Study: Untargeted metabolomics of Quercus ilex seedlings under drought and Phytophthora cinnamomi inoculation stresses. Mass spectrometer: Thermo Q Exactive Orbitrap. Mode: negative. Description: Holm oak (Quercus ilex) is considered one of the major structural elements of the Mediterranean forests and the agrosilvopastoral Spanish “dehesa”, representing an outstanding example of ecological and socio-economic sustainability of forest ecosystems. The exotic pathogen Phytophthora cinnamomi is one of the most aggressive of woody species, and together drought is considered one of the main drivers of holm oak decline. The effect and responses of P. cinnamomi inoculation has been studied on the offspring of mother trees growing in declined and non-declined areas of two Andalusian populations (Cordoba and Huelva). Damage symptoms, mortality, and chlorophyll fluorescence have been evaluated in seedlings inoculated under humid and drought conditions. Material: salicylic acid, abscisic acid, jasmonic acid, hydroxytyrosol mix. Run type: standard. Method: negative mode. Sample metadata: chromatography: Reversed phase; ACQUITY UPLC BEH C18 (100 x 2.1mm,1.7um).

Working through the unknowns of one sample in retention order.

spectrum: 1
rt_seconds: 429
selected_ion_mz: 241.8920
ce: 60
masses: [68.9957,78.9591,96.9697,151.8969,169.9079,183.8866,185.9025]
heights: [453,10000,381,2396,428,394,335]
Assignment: Likely inorganic or metal-containing ion. (p = 0.80)

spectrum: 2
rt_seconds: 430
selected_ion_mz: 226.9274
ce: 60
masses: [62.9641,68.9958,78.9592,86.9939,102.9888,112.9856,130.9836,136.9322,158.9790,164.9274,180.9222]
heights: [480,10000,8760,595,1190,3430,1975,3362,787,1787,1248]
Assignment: Likely inorganic or metal-containing ion. (p = 0.80) The spectrum may be mixed.

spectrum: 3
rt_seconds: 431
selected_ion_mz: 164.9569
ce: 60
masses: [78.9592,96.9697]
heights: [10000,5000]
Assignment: Tentatively dihydroxymethyl dihydrogen phosphate, O=P(O)(O)OC(O)O (CH5O6P, [M+Na-2H]-). Another ion of the same compound would help confirm this. (p = 0.61).
Peaks: 96.9697 H2O4P- loss of CHNaO2 | 78.9592 O3P- loss of CH3NaO3

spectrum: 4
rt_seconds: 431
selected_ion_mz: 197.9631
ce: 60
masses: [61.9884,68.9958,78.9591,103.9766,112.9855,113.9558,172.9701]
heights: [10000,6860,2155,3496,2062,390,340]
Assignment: Probably not a sample metabolite as such: salt cluster ion, C2NO5F3Na-. (p = 0.97)

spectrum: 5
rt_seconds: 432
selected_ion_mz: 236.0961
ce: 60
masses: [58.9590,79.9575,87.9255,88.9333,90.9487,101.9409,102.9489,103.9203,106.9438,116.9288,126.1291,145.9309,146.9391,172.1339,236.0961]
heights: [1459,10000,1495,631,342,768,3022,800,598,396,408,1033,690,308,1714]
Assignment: Ion formula probably C9H18NO4S-. (p = 0.66) The spectrum may be mixed.
Peaks: 236.0961 C9H18NO4S- (precursor) | 126.1291 C8H16N-
Structure candidates for C9H19NO4S [M-H]-, most likely first: (dibutylamino)-oxomethanesulfonic acid, CCCCN(CCCC)C(=O)S(=O)(=O)O (0.13) | something else (0.87)

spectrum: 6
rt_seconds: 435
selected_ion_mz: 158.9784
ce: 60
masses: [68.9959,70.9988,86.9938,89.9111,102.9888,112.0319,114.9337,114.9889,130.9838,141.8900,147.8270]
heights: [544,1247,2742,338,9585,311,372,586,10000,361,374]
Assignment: Probably not a sample metabolite as such: magnesium adduct ion, MgC3H3O6-. A better scan would help confirm this. (p = 0.84)

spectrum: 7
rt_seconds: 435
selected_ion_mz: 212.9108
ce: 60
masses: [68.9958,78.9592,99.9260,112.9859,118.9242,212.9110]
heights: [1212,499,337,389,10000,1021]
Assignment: Likely inorganic or metal-containing ion. (p = 0.80)

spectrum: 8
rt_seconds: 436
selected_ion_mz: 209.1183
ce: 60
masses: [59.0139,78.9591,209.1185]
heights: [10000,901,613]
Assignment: [M-H]- of C12H18O3; a weak lead is Jasmonic acid, CCC=CCC1C(=O)CCC1CC(=O)O or something close to it. (p = 0.52).
Peaks: 209.1185 C12H17O3- (precursor) | 59.0139 C2H3O2-
Structure candidates for C12H18O3 [M-H]-, most likely first: Jasmonic acid, CCC=CCC1C(=O)CCC1CC(=O)O (0.48) | Botryosphaerinone, CCC=CCC1CC(=O)CC1CC(=O)O (0.04) | something else (0.48)

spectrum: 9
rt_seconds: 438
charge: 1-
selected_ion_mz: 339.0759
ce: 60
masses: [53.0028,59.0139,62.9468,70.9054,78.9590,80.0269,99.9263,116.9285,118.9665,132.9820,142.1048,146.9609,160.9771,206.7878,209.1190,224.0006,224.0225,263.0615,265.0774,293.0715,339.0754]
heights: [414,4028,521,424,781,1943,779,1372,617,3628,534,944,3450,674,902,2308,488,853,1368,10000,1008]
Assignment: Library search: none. Formula: undetermined. Losses from the precursor: CH2O2 to 293.0715.

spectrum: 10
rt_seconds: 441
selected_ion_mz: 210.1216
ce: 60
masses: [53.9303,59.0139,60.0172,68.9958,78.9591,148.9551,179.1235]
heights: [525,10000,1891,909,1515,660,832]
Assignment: Likely formula C12H18O3 ([M-H]-, ion C12H17O3-). What was isolated is the M+1 isotope of that ion. (p = 0.91)

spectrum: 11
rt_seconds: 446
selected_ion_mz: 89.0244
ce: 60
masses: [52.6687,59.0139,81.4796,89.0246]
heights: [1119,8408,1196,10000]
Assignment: Likely formula C3H6O3 ([M-H]-, ion C3H5O3-). A better scan would help confirm this. (p = 0.84).
Peaks: 89.0246 C3H5O3- (precursor) | 59.0139 C2H3O2- loss of CH2O
Structure candidates for C3H6O3 [M-H]-, most likely first: 2-methyloxirane-2,3-diol, CC1(O)OC1O (0.24) | Dihydroxyacetone, O=C(CO)CO (0.11) | Methoxyacetic acid, COCC(=O)O (0.10) | something else (0.55)

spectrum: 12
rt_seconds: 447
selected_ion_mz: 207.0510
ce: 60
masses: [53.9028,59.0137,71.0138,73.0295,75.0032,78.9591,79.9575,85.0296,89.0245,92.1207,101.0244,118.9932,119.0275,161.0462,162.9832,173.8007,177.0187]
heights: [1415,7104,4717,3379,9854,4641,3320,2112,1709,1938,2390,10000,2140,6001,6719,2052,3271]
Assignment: Ion formula C7H11O7-; adduct and structure open. Much of the strong signal is not assigned to this ion.

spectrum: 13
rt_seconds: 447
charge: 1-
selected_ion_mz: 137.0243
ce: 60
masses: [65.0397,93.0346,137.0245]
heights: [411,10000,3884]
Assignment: Likely formula C7H6O3 ([M-H]-, ion C7H5O3-). Likely class: Benzene and substituted derivatives. (p = 0.96).
Peaks: 137.0245 C7H5O3- (precursor) | 93.0346 C6H5O- loss of CO2 | 65.0397 C5H5- loss of C2O3
Structure candidates for C7H6O3 [M-H]-, most likely first: Salicylic acid, O=C(O)c1ccccc1O (0.30) | 4-Hydroxybenzoic acid, O=C(O)c1ccc(O)cc1 (0.07) | 3,4-Dihydroxybenzaldehyde, O=Cc1ccc(O)c(O)c1 (0.04) | something else (0.59)

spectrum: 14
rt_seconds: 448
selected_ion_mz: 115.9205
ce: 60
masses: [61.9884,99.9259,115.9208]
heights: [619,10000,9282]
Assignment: Likely inorganic or metal-containing ion. (p = 0.80)

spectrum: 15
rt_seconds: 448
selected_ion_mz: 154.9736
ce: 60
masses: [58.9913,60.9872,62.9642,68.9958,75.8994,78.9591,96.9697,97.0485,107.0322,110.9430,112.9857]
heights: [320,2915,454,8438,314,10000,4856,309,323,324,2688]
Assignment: Likely inorganic or metal-containing ion. (p = 0.80)

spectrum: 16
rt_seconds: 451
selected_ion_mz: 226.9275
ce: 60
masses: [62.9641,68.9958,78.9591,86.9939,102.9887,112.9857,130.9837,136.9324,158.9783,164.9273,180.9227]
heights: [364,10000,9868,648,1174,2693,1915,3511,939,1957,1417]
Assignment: Likely inorganic or metal-containing ion. (p = 0.80) The spectrum may be mixed.

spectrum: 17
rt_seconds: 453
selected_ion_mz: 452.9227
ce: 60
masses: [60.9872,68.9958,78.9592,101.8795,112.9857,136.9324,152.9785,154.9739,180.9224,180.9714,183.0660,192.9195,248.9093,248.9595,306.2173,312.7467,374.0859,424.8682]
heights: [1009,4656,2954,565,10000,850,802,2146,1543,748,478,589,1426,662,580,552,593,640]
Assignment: Likely inorganic or metal-containing ion. (p = 0.80)

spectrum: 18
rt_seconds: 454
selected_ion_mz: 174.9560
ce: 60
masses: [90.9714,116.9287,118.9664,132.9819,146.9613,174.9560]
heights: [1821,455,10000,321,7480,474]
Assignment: Probably not a sample metabolite as such: calcium adduct ion, CaC3H3O6-. (p = 0.89)

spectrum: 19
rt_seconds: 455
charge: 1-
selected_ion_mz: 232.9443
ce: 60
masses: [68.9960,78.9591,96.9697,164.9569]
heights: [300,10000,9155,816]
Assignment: Likely inorganic or metal-containing ion. (p = 0.80)

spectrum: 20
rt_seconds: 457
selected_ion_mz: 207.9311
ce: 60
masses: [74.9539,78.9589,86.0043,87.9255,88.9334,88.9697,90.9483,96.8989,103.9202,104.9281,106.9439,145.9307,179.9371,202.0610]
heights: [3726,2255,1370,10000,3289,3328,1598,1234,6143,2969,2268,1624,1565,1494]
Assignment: Likely inorganic or metal-containing ion. (p = 0.80)

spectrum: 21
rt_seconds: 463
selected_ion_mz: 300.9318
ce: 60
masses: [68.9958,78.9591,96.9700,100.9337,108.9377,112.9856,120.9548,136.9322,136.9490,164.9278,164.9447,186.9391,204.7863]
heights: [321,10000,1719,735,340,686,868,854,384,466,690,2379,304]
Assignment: Likely inorganic or metal-containing ion. (p = 0.80)

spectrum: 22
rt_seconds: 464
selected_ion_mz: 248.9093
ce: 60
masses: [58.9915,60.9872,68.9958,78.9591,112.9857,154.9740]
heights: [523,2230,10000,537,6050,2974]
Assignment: Likely inorganic or metal-containing ion. (p = 0.80) The spectrum may be mixed.
